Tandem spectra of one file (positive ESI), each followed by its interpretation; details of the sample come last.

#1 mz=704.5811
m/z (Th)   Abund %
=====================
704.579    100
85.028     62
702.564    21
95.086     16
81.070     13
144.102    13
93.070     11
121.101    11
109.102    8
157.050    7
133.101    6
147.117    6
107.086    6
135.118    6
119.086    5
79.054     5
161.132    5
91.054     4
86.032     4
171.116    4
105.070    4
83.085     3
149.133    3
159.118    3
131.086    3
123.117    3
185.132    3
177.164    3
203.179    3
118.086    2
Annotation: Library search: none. Formula candidates: C43H78NO6+, score 0.63. Under C43H78NO6+: fragments: 203.179 C15H23+, 185.132 C14H17+, 177.164 C13H21+, 171.116 C13H15+, 161.132 C12H17+, 159.118 C12H15+, 157.050 C7H9O4+, 149.133 C11H17+, 147.117 C11H15+, 135.118 C10H15+, 133.101 C10H13+, 131.086 C10H11+, 123.117 C9H15+, 121.101 C9H13+, 119.086 C9H11+, 109.102 C8H13+, 107.086 C8H11+, 105.070 C8H9+, 95.086 C7H11+, 93.070 C7H9+, 91.054 C7H7+, 85.028 C4H5O2+, 83.085 C6H11+, 81.070 C6H9+, 79.054 C6H7+. Retention 21.0 min.

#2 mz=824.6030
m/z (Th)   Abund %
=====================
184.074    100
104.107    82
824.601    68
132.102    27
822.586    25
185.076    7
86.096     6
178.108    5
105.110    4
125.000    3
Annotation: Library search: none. No confident formula. Low-mass fragments fit 104.107 C5H14NO+, 86.096 C5H12N+. Commonly read as 104.107 (choline), though other structures fit. Retention 21.0 min.

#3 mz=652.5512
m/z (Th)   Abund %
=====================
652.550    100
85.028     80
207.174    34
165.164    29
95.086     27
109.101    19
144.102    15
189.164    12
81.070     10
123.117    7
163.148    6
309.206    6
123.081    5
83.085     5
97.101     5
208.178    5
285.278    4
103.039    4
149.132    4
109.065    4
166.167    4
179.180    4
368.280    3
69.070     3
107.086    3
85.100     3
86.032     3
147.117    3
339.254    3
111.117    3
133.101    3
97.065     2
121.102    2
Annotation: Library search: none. Formula candidates: C39H74NO6+, score 0.60. Under C39H74NO6+: main product ions: 368.280 C21H38NO4+, 309.206 C18H29O4+, 285.278 C18H37O2+, 207.174 C14H23O+, 189.164 C14H21+, 179.180 C13H23+, 165.164 C12H21+, 163.148 C12H19+, 149.132 C11H17+, 123.117 C9H15+, 123.081 C8H11O+, 109.101 C8H13+, 109.065 C7H9O+, 103.039 C4H7O3+, 97.101 C7H13+, 95.086 C7H11+, 85.028 C4H5O2+, 83.085 C6H11+, 81.070 C6H9+. Retention 21.0 min.

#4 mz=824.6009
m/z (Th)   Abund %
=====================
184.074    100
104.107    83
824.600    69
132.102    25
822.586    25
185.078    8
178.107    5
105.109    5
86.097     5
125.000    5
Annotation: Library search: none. No confident formula. Low-mass fragments fit 104.107 C5H14NO+, 86.097 C5H12N+. Commonly read as 104.107 (choline), though other structures fit. Retention 21.0 min.

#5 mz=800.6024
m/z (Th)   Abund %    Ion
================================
800.605    100        precursor
104.107    44         C5H14NO+
132.102    20         C6H14NO2+
178.107    4          C7H16NO4+
105.110    4
86.097     3          C5H12N+
472.363    2          C26H50NO6+
184.074    2
544.364    2          C32H50NO6+
Annotation: Ion formula probably C48H82NO8+. Retention 21.0 min.

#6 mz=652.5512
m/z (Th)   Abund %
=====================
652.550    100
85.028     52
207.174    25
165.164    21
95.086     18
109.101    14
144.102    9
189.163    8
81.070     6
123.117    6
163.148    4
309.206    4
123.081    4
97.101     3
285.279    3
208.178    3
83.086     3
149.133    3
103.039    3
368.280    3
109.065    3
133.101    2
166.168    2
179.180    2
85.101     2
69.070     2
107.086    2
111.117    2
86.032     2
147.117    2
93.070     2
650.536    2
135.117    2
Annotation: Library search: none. Formula candidates: C39H74NO6+, score 0.62. Under C39H74NO6+: peaks explained: 368.280 C21H38NO4+, 309.206 C18H29O4+, 285.279 C18H37O2+, 207.174 C14H23O+, 189.163 C14H21+, 179.180 C13H23+, 165.164 C12H21+, 163.148 C12H19+, 149.133 C11H17+, 133.101 C10H13+, 123.117 C9H15+, 123.081 C8H11O+, 109.101 C8H13+, 109.065 C7H9O+, 103.039 C4H7O3+, 97.101 C7H13+, 95.086 C7H11+, 85.101 C6H13+, 85.028 C4H5O2+, 83.086 C6H11+, 81.070 C6H9+, 69.070 C5H9+. Retention 21.0 min.

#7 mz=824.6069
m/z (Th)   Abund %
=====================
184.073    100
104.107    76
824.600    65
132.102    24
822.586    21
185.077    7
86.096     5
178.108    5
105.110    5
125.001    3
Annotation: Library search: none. No confident formula. Low-mass fragments fit 104.107 C5H14NO+, 86.096 C5H12N+. Commonly read as 104.107 (choline), though other structures fit. Retention 21.0 min.

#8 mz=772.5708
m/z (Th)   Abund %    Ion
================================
104.107    100        C5H14NO+
772.570    76         precursor
132.102    34         C6H14NO2+
184.073    9
178.107    7          C7H16NO4+
105.110    5
86.096     4          C5H12N+
Annotation: C44H79NNaO8+; most likely C44H79NO8 as [M+Na]+. No structure assigned. This ion alone may not settle the call. Estimated probability 0.76. Retention 21.0 min.

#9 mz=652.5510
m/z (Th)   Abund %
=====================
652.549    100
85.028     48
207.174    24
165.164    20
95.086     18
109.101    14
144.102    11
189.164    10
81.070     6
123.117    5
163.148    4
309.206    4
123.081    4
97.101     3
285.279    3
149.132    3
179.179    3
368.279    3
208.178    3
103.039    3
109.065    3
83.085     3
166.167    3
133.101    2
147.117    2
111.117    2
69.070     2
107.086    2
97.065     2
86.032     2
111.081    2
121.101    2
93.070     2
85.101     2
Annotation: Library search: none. Formula candidates: C39H74NO6+, score 0.64. Under C39H74NO6+: fragments: 368.279 C21H38NO4+, 309.206 C18H29O4+, 285.279 C18H37O2+, 207.174 C14H23O+, 189.164 C14H21+, 179.179 C13H23+, 165.164 C12H21+, 163.148 C12H19+, 149.132 C11H17+, 133.101 C10H13+, 123.117 C9H15+, 123.081 C8H11O+, 109.101 C8H13+, 109.065 C7H9O+, 103.039 C4H7O3+, 97.101 C7H13+, 95.086 C7H11+, 85.028 C4H5O2+, 83.085 C6H11+, 81.070 C6H9+. Retention 21.0 min.

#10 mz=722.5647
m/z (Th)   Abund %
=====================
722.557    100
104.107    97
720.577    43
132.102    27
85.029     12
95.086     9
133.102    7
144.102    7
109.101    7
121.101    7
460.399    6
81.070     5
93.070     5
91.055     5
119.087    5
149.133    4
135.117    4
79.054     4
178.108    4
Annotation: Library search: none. No confident formula. Low-mass fragments fit 121.101 C9H13+, 109.101 C8H13+, 104.107 C5H14NO+, 95.086 C7H11+, 85.029 C4H5O2+, 81.070 C6H9+. Commonly read as 104.107 (choline), though other structures fit. Retention 21.0 min.

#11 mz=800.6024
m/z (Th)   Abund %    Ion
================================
800.605    100        precursor
104.107    43         C5H14NO+
132.102    19         C6H14NO2+
178.107    4          C7H16NO4+
105.110    3
86.097     3          C5H12N+
472.363    2          C26H50NO6+
184.073    2
544.363    2          C32H50NO6+
133.105    1
Annotation: Ion formula probably C48H82NO8+. Retention 21.1 min.

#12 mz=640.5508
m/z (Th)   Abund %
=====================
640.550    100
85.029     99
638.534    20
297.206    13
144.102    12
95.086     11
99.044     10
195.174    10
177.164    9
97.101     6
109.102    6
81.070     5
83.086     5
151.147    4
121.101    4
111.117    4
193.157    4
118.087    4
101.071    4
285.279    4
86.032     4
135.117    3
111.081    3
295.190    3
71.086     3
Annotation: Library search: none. Formula candidates: C38H74NO6+, score 0.78. Under C38H74NO6+: fragment formulas: 297.206 C17H29O4+, 195.174 C13H23O+, 177.164 C13H21+, 151.147 C11H19+, 121.101 C9H13+, 109.102 C8H13+, 99.044 C5H7O2+, 97.101 C7H13+, 95.086 C7H11+, 85.029 C4H5O2+, 83.086 C6H11+, 81.070 C6H9+. Retention 21.1 min.

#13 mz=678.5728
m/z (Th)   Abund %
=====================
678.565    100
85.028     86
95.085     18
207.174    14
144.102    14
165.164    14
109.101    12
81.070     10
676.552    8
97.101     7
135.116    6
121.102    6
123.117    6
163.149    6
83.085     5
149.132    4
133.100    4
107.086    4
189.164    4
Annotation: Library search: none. No confident formula. Low-mass fragments fit 165.164 C12H21+, 163.149 C12H19+, 123.117 C9H15+, 121.102 C9H13+, 109.101 C8H13+, 97.101 C7H13+, 95.085 C7H11+, 85.028 C4H5O2+, 83.085 C6H11+, 81.070 C6H9+. Retention 21.1 min.

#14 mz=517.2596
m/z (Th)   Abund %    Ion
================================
517.260    100        precursor
488.222    16         C31H28N4O2+•
489.226    6
137.060    4          C8H9O2+
461.269    3          C31H33N4+ (C2O2 lost)
277.179    3          C15H23N3O2+•
Annotation: C33H33N4O2+; most likely C33H32N4O2 as [M+H]+. No structure assigned. Estimated probability 0.71. Retention 21.1 min.
Candidates for C33H32N4O2 [M+H]+, with the chance of each: C=CC1=C(C)c2cc3[nH]c4c5c6[nH]c(cc7nc(cc1n2)C(C)=C7CC)c(C)c6C(=O)C5=C(O)CCC4C3C: 0.44 | other: 0.56

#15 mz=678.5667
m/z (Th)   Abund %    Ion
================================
85.028     100        C4H5O2+
678.565    94         precursor
95.086     20         C7H11+
207.175    14         C14H23O+
165.164    14         C12H21+
144.102    11         C7H14NO2+
109.101    11         C8H13+
676.550    10
81.070     8          C6H9+
123.116    6          C9H15+
83.086     6          C6H11+
189.164    6          C14H21+
93.070     5          C7H9+
149.133    5          C11H17+
107.085    4          C8H11+
163.147    4          C12H19+
121.101    4          C9H13+
97.102     4          C7H13+
135.118    4
Annotation: C41H76NO6+; most likely C41H76NO6 as [M]+. No structure assigned. This scan alone may not settle the call. Estimated probability 0.74. Retention 21.1 min.

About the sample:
Sample origin: Orbicella faveolata
MS platform: impact II
Preparation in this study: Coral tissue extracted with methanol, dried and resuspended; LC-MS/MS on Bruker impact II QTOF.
Treatment: epoxy
Health: healthy (SCTLD absent)
Material: coral tissue extract
Setting: ECA
Time: Fall
Project: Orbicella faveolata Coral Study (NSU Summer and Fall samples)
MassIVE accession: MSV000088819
